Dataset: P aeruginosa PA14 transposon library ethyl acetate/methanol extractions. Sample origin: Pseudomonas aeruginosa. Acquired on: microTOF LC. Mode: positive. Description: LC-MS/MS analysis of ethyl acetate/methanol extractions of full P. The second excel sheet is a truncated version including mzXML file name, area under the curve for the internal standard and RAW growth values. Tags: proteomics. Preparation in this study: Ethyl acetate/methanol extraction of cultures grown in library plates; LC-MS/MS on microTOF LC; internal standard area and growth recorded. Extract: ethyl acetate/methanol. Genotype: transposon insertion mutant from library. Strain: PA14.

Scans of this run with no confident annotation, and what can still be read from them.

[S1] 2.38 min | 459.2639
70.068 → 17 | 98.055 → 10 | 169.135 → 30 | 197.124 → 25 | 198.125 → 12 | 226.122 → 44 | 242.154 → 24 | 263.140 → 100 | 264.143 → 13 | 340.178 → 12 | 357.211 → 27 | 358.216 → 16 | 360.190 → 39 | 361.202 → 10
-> Ion formula probably C24H35N4O5+. This scan alone may not settle the call. (p = 0.70).
Peak formulas, by exact mass: 169.135 = C9H17N2O+; 197.124 = C5H17N4O4+; 226.122 = C15H16NO+; 242.154 = C16H20NO+; 360.190 = C19H26N3O4+ (loss of C5H9NO)

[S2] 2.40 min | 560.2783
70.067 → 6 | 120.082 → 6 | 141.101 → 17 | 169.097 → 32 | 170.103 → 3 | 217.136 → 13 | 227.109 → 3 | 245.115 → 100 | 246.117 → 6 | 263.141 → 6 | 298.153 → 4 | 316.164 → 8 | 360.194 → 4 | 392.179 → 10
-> Likely CC(N)C(=O)N1CCCC1C(=O)NC(Cc1ccccc1)C(=O)N1CCCC1C(=O)NC(CCC(=O)O)C(=O)O or a close isomer (C27H37N5O8, [M+H]+). (p = 0.76).
Peak formulas, by exact mass: 70.067 = C4H8N+; 120.082 = C8H10N+; 169.097 = C8H13N2O2+; 217.136 = C13H17N2O+
Ranked candidates for C27H37N5O8 [M+H]+: CC(N)C(=O)N1CCCC1C(=O)NC(Cc1ccccc1)C(=O)N1CCCC1C(=O)NC(CCC(=O)O)C(=O)O, p=0.76; other, p=0.24

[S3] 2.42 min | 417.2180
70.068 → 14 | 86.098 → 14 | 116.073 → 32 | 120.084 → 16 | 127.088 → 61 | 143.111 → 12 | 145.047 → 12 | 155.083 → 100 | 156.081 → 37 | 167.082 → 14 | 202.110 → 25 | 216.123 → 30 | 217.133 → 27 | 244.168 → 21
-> Likely formula C21H28N4O5 ([M+H]+, ion C21H29N4O5+). This scan alone may not settle the call. (p = 0.74).
Peak formulas, by exact mass: 86.098 = C5H12N+; 127.088 = C6H11N2O+; 155.083 = C7H11N2O2+; 156.081 = C11H10N+; 167.082 = C8H11N2O2+; 216.123 = C10H18NO4+; 217.133 = C13H17N2O+
Ranked candidates for C21H28N4O5 [M+H]+: NC(Cc1ccccc1)C(=O)N1CCCC1C(=O)NCC(=O)N1CCCC1C(=O)O, p=0.08; O=C(CNC(=O)C1CCCN1)NC(Cc1ccccc1)C(=O)N1CCCC1C(=O)O (in silico), p=0.04; NCC(=O)N1CCCC1C(=O)NC(Cc1ccccc1)C(=O)N1CCCC1C(=O)O (in silico), p=0.03; other, p=0.85

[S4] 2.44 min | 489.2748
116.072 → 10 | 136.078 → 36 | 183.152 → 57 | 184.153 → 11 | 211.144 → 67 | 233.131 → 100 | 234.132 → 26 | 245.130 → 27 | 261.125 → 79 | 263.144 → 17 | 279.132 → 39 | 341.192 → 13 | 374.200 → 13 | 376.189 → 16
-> Ion formula probably C25H37N4O6+. This scan alone may not settle the call. (p = 0.68).
Peak formulas, by exact mass: 116.072 = C5H10NO2+; 211.144 = C11H19N2O2+; 263.144 = C19H19O+; 341.192 = C18H29O6+
Ranked candidates for C25H36N4O6 [M+H]+: CC(C)CC(N)C(=O)N1CCCC1C(=O)NC(Cc1ccc(O)cc1)C(=O)N1CCCC1C(=O)O, p=0.21; CCC(C)C(N)C(=O)N1CCCC1C(=O)NC(Cc1ccc(O)cc1)C(=O)N1CCCC1C(=O)O (in silico), p=0.03; other, p=0.76

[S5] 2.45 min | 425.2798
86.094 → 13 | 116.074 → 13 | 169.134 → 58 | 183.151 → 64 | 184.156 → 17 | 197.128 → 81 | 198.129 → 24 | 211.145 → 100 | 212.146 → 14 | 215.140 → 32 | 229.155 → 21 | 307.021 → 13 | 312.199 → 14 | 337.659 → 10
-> Likely formula C21H36N4O5 ([M+H]+, ion C21H37N4O5+). This scan alone may not settle the call. (p = 0.92).
Peak formulas, by exact mass: 169.134 = C9H17N2O+; 197.128 = C10H17N2O2+; 211.145 = C11H19N2O2+; 215.140 = C10H19N2O3+; 229.155 = C11H21N2O3+; 312.199 = C20H26NO2+
Ranked candidates for C21H36N4O5 [M+H]+: CC(C)CC(N)C(=O)N1CCCC1C(=O)NC(C(=O)N1CCCC1C(=O)O)C(C)C (in silico), p=0.13; CCC(C)C(N)C(=O)N1CCCC1C(=O)NC(C(=O)N1CCCC1C(=O)O)C(C)C (in silico), p=0.04; other, p=0.83

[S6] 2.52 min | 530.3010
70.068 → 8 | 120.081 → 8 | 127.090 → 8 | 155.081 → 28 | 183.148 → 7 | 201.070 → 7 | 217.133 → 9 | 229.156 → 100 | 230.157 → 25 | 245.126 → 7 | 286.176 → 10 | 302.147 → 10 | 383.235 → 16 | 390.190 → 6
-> Tentatively CCC(C)C(NC(=O)C1CCCN1C(=O)CNC(=O)C1CCCN1C(=O)C(N)Cc1ccccc1)C(=O)O or a related isomer (C27H39N5O6, [M+H]+). Likely class: Polypeptides. (p = 0.52).
Peak formulas, by exact mass: 120.081 = C8H10N+; 155.081 = C7H11N2O2+; 183.148 = C10H19N2O+; 201.070 = C16H9+; 217.133 = C13H17N2O+; 229.156 = C11H21N2O3+; 286.176 = C13H24N3O4+; 383.235 = C23H31N2O3+; 390.190 = C21H28NO6+
Ranked candidates for C27H39N5O6 [M+H]+: CCC(C)C(NC(=O)C1CCCN1C(=O)CNC(=O)C1CCCN1C(=O)C(N)Cc1ccccc1)C(=O)O, p=0.36; CC(C)CC(NC(=O)C1CCCN1C(=O)CNC(=O)C1CCCN1C(=O)C(N)Cc1ccccc1)C(=O)O (in silico), p=0.08; CCC(C)C(NC(=O)C1CCCN1C(=O)C(Cc1ccccc1)NC(=O)C1CCCN1C(=O)CN)C(=O)O, p=0.04; other, p=0.52

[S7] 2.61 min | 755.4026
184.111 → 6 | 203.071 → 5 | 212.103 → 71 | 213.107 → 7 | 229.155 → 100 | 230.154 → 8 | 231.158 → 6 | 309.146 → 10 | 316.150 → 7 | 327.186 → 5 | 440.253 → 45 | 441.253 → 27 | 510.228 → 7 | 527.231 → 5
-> Likely formula C33H54N8O12 ([M+H]+, ion C33H55N8O12+). (p = 0.86).
Peak formulas, by exact mass: 184.111 = C13H14N+; 212.103 = C9H14N3O3+; 229.155 = C11H21N2O3+; 230.154 = C15H20NO+

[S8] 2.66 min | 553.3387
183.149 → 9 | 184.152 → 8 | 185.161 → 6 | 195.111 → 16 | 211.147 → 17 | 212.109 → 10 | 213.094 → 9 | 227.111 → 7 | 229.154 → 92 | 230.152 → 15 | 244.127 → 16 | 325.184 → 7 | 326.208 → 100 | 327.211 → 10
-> Tentatively CCC(C)C(NC(=O)C(N)CC(N)=O)C(=O)N1CCCC1C(=O)N1CCCC1C(=O)NC(CC(C)C)C(=O)O or a related isomer (C26H44N6O7, [M+H]+). This scan alone may not settle the call. (p = 0.51).
Peak formulas, by exact mass: 183.149 = C10H19N2O+; 211.147 = C16H19+; 212.109 = C14H14NO+; 229.154 = C11H21N2O3+
Ranked candidates for C26H44N6O7 [M+H]+: CCC(C)C(NC(=O)C(N)CC(N)=O)C(=O)N1CCCC1C(=O)N1CCCC1C(=O)NC(CC(C)C)C(=O)O, p=0.25; CCC(C)C(NC(=O)C1CCCN1C(=O)C1CCCN1C(=O)C(NC(=O)C(N)CC(N)=O)C(C)CC)C(=O)O (in silico), p=0.07; other, p=0.68

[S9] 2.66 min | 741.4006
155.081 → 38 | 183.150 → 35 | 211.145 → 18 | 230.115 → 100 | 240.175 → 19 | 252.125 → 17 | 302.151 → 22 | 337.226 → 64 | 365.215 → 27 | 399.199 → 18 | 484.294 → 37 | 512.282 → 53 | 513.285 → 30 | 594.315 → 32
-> Tentatively CCC(C)C(NC(=O)C1CCCN1C(=O)CNC(=O)C1CCCN1C(=O)C(N)Cc1ccccc1)C(=O)N1CCCC1C(=O)NC(CC(N)=O)C(=O)O or a related isomer (C36H52N8O9, [M+H]+). (p = 0.51).
Peak formulas, by exact mass: 155.081 = C7H11N2O2+; 183.150 = C10H19N2O+; 211.145 = C11H19N2O2+
Ranked candidates for C36H52N8O9 [M+H]+: CCC(C)C(NC(=O)C1CCCN1C(=O)CNC(=O)C1CCCN1C(=O)C(N)Cc1ccccc1)C(=O)N1CCCC1C(=O)NC(CC(N)=O)C(=O)O, p=0.51; other, p=0.49

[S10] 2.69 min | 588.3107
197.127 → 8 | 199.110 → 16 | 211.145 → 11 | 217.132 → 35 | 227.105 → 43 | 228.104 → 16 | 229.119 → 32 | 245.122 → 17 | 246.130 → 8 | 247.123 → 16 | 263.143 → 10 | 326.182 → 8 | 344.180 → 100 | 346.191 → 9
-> Likely formula C29H41N5O8 ([M+H]+, ion C29H42N5O8+). This scan alone may not settle the call. (p = 0.76).
Peak formulas, by exact mass: 211.145 = C11H19N2O2+; 217.132 = C13H17N2O+; 228.104 = C14H14NO2+; 229.119 = C10H17N2O4+; 245.122 = C9H17N4O4+; 246.130 = C18H16N+; 247.123 = C17H15N2+; 263.143 = C19H19O+

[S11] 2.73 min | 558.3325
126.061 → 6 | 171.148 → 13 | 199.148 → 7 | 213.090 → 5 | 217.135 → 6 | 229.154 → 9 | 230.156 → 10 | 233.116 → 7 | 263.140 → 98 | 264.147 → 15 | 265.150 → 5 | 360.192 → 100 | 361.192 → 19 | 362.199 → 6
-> Likely CC(C)C(N)C(=O)NC(C(=O)N1CCCC1C(=O)N1CCCC1C(=O)NC(Cc1ccccc1)C(=O)O)C(C)C or a close isomer (C29H43N5O6, [M+H]+). Likely class: Polypeptides. (p = 0.73).
Peak formulas, by exact mass: 171.148 = C9H19N2O+; 199.148 = C15H19+; 213.090 = C14H13O2+; 217.135 = C13H17N2O+; 229.154 = C11H21N2O3+; 230.156 = C15H20NO+; 233.116 = C14H17O3+; 360.192 = C19H26N3O4+
Ranked candidates for C29H43N5O6 [M+H]+: CC(C)C(N)C(=O)NC(C(=O)N1CCCC1C(=O)N1CCCC1C(=O)NC(Cc1ccccc1)C(=O)O)C(C)C, p=0.73; other, p=0.27

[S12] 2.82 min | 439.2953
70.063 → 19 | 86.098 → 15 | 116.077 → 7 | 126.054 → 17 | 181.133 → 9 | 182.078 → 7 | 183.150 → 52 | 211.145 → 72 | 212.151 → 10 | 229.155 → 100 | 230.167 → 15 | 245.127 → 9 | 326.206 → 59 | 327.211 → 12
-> Ion formula probably C22H39N4O5+. (p = 0.56).
Peak formulas, by exact mass: 70.063 = C4H8N+; 86.098 = C5H12N+; 126.054 = C6H8NO2+; 181.133 = C10H17N2O+; 182.078 = C4H12N3O5+; 183.150 = C10H19N2O+; 211.145 = C11H19N2O2+; 229.155 = C11H21N2O3+; 230.167 = C14H20N3+; 245.127 = C9H17N4O4+; 326.206 = C16H28N3O4+
Ranked candidates for C22H38N4O5 [M+H]+: CC(C)CC(N)C(=O)N1CCCC1C(=O)N1CCCC1C(=O)NC(CC(C)C)C(=O)O, p=0.06; CCC(C)C(N)C(=O)N1CCCC1C(=O)N1CCCC1C(=O)NC(C(=O)O)C(C)CC (in silico), p=0.04; other, p=0.90

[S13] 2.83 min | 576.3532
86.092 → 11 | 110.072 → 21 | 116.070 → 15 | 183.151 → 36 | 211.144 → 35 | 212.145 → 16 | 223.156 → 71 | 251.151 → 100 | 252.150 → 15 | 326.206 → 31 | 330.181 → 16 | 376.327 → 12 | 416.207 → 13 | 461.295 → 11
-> Ion formula probably C28H46N7O6+. (p = 0.58).
Peak formulas, by exact mass: 110.072 = C5H8N3+; 183.151 = C10H19N2O+; 211.144 = C11H19N2O2+; 252.150 = C16H18N3+
Ranked candidates for C28H45N7O6 [M+H]+: CC(C)CC(NC(=O)C1CCCN1C(=O)C(CC(C)C)NC(=O)C(N)Cc1cnc[nH]1)C(=O)N1CCCC1C(=O)O, p=0.32; CCC(C)C(NC(=O)C1CCCN1C(=O)C(NC(=O)C(N)Cc1cnc[nH]1)C(C)CC)C(=O)N1CCCC1C(=O)O (in silico), p=0.03; CC(C)CC(N)C(=O)NC(Cc1cnc[nH]1)C(=O)N1CCCC1C(=O)NC(CC(C)C)C(=O)N1CCCC1C(=O)O (in silico), p=0.03; other, p=0.62

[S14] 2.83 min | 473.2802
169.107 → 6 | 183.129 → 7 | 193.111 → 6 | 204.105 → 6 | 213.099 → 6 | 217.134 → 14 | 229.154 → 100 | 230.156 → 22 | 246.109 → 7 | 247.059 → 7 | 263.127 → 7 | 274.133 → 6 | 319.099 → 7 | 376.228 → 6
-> Likely formula C25H36N4O5 ([M+H]+, ion C25H37N4O5+). Likely class: Polypeptides. This scan alone may not settle the call. (p = 0.84).
Peak formulas, by exact mass: 169.107 = C7H13N4O+; 213.099 = C8H13N4O3+; 217.134 = C13H17N2O+; 229.154 = C11H21N2O3+; 246.109 = C9H16N3O5+; 263.127 = C15H19O4+
Ranked candidates for C25H36N4O5 [M+H]+: CCC(C)C(NC(=O)C1CCCN1C(=O)C(Cc1ccccc1)NC(=O)C1CCCN1)C(=O)O (in silico), p=0.15; CC(C)CC(NC(=O)C1CCCN1C(=O)C(Cc1ccccc1)NC(=O)C1CCCN1)C(=O)O (in silico), p=0.03; other, p=0.82

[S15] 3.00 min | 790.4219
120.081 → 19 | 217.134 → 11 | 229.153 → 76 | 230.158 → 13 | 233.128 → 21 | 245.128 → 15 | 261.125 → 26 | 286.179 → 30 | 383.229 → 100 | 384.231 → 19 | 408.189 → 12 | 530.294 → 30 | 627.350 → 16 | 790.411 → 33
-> Tentatively CCC(C)C(NC(=O)C1CCCN1C(=O)CNC(=O)C1CCCN1C(=O)C(Cc1ccccc1)NC(=O)C1CCCN1C(=O)C(N)Cc1ccc(O)cc1)C(=O)O or a related isomer (C41H55N7O9, [M+H]+). (p = 0.68).
Peak formulas, by exact mass: 120.081 = C8H10N+; 217.134 = C13H17N2O+; 229.153 = C11H21N2O3+; 233.128 = C13H17N2O2+; 245.128 = C14H17N2O2+; 790.411 = C41H56N7O9+ precursor
Ranked candidates for C41H55N7O9 [M+H]+: CCC(C)C(NC(=O)C1CCCN1C(=O)CNC(=O)C1CCCN1C(=O)C(Cc1ccccc1)NC(=O)C1CCCN1C(=O)C(N)Cc1ccc(O)cc1)C(=O)O, p=0.68; other, p=0.32

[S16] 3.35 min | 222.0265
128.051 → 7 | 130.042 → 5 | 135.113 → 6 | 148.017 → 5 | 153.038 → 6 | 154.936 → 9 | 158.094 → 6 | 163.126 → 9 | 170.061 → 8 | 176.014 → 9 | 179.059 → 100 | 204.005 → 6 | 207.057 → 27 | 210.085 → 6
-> Likely calcium adduct ion: CaC9H12NOS+. (p = 0.51)

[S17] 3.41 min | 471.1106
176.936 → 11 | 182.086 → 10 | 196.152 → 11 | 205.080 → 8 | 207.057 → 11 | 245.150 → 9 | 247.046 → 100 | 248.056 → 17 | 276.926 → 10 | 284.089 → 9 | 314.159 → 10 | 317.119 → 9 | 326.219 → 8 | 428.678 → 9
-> The ion is C26H16N4NaO4+. This scan alone may not settle the call. (p = 0.95).
Peak formulas, by exact mass: 207.057 = C13H7N2O+
Ranked candidates for C13H8N2O2 [2M+Na]+: phenazine-1-carboxylic acid, O=C(O)c1cccc2nc3ccccc3nc12, p=0.30; other, p=0.70

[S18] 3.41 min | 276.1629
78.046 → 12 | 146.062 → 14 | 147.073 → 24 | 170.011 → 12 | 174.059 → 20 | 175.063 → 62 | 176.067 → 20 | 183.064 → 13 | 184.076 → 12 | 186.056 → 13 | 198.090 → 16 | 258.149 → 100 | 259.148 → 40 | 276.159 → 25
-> Ion formula probably C16H22NO3+. This scan alone may not settle the call.

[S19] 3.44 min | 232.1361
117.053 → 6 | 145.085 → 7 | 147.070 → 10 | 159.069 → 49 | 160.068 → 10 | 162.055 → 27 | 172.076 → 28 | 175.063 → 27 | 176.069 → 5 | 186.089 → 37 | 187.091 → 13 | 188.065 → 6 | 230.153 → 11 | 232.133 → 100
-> Ion formula probably C14H18NO2+. This scan alone may not settle the call. (p = 0.61).
Peak formulas, by exact mass: 162.055 = C9H8NO2+ (loss of C5H10); 172.076 = C11H10NO+ (loss of C3H8O); 232.133 = C14H18NO2+ precursor

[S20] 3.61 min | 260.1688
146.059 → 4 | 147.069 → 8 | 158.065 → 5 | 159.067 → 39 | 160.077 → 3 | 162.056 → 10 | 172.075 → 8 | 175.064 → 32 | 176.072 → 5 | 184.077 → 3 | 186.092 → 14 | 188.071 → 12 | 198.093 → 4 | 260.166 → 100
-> Likely calcium adduct ion: CaC15H26N+. (p = 0.82)

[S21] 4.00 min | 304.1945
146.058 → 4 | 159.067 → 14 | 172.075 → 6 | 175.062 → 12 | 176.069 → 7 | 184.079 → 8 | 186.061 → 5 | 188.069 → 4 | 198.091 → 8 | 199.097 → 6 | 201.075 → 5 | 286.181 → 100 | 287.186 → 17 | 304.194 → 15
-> Ion formula probably C18H26NO3+. (p = 0.61).
Peak formulas, by exact mass: 172.075 = C11H10NO+; 176.069 = C10H10NO2+; 188.069 = C11H10NO2+; 286.181 = C18H24NO2+ (loss of H2O); 304.194 = C18H26NO3+ precursor

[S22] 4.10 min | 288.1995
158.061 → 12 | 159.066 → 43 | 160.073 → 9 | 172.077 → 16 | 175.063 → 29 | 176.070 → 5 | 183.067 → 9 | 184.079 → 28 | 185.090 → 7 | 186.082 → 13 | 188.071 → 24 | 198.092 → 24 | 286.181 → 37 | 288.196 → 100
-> Ion formula probably C18H26NO2+.

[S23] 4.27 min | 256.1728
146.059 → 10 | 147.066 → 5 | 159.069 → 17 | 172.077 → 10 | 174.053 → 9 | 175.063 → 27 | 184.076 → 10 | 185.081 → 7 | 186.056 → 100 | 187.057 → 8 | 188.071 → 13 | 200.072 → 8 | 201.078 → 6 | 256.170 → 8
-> Ion formula probably C17H22NO+. Some main peaks are unassigned, so the spectrum may be mixed.

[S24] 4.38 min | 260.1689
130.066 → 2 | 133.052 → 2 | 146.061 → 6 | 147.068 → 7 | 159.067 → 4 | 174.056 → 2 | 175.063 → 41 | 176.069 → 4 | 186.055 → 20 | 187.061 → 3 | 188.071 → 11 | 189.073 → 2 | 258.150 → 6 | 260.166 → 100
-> [M+H]+ of C16H21NO2; best candidate, uncertain: 2-heptyl-3-hydroxy-4(1H)-Quinolone, CCCCCCCc1nc2ccccc2c(O)c1O. (p = 0.53).
Peak formulas, by exact mass: 130.066 = C9H8N+; 146.061 = C9H8NO+; 174.056 = C10H8NO2+ (loss of C6H14); 188.071 = C11H10NO2+ (loss of C5H12); 260.166 = C16H22NO2+ precursor
Ranked candidates for C16H21NO2 [M+H]+: 2-heptyl-3-hydroxy-4(1H)-Quinolone, CCCCCCCc1nc2ccccc2c(O)c1O, p=0.53; other, p=0.47

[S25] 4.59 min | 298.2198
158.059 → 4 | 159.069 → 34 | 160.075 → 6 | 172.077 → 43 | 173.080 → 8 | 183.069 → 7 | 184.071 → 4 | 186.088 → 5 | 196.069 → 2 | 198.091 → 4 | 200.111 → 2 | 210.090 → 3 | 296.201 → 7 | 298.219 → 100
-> Tentatively CCCCCCCCC=CCc1cc(=O)c2ccccc2[nH]1 or a related isomer (C20H27NO, [M+H]+). Likely class: Quinolines and derivatives. (p = 0.50).
Peak formulas, by exact mass: 158.059 = C10H8NO+; 172.077 = C11H10NO+; 198.091 = C13H12NO+; 298.219 = C20H28NO+ precursor
Ranked candidates for C20H27NO [M+H]+: CCCCCCCCC=CCc1cc(=O)c2ccccc2[nH]1, p=0.50; 2-[(E)-dec-1-enyl]-1-methylquinolin-4-one, CCCCCCCCC=Cc1cc(=O)c2ccccc2n1C, p=0.06; 2-octyl-1-prop-1-enylquinolin-4-one, CC=Cn1c(CCCCCCCC)cc(=O)c2ccccc21, p=0.04; other, p=0.40

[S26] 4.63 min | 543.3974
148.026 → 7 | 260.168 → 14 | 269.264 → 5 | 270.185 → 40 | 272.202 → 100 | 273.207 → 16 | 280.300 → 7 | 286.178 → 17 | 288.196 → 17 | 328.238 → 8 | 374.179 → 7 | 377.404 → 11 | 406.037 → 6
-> Ion formula probably C36H51N2O2+. (p = 0.82).
Peak formulas, by exact mass: 260.168 = C16H22NO2+; 270.185 = C18H24NO+; 272.202 = C18H26NO+; 280.300 = C19H38N+; 286.178 = C18H24NO2+; 288.196 = C18H26NO2+

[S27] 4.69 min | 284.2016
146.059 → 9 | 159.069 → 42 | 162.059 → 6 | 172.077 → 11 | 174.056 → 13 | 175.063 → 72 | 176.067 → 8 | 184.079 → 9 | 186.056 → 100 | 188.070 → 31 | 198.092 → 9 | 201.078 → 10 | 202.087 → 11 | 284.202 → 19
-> Likely calcium adduct ion: CaC13H30N3O+. (p = 0.91)

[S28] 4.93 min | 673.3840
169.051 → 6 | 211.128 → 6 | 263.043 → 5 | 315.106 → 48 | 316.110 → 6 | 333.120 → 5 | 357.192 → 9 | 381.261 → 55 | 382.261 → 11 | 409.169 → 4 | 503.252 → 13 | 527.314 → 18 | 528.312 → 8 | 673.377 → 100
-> Tentatively Rha-Rha-C10-C10, CCCCCCCC(CC(=O)O)OC(=O)CC(CCCCCCC)OC1OC(C)C(O)C(O)C1OC1OC(C)C(O)C(O)C1O or a related isomer (C32H58O13, [M+Na]+). (p = 0.60).
Peak formulas, by exact mass: 169.051 = C8H9O4+; 211.128 = C10H20NaO3+; 333.120 = C14H21O9+; 503.252 = C24H39O11+; 527.314 = C26H48NaO9+; 673.377 = C32H58NaO13+ precursor
Ranked candidates for C32H58O13 [M+Na]+: Rha-Rha-C10-C10, CCCCCCCC(CC(=O)O)OC(=O)CC(CCCCCCC)OC1OC(C)C(O)C(O)C1OC1OC(C)C(O)C(O)C1O, p=0.60; CCCCCCCC(CC(=O)O)OC(=O)CC(CCCCCCC)OC1OC(C)C(O)C(OC2OC(C)C(O)C(O)C2O)C1O, p=0.06; CCCCCCCC(CC(=O)O)OC(=O)CC(CCCCCCC)OC1(OC2OC(C)C(O)C(O)C2O)COC(C)C(O)C1O, p=0.05; CCCCCC(C)C(CC(=O)O)OC(=O)CC(OC1OC(C)C(O)C(O)C1OC1OC(C)C(O)C(O)C1O)C(C)CCCCC, p=0.04; other, p=0.25

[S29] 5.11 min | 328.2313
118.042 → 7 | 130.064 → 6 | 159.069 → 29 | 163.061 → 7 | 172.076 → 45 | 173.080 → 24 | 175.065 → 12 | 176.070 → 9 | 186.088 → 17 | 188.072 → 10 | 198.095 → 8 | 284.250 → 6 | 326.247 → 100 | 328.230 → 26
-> Likely formula C21H29NO2 ([M+H]+, ion C21H30NO2+).
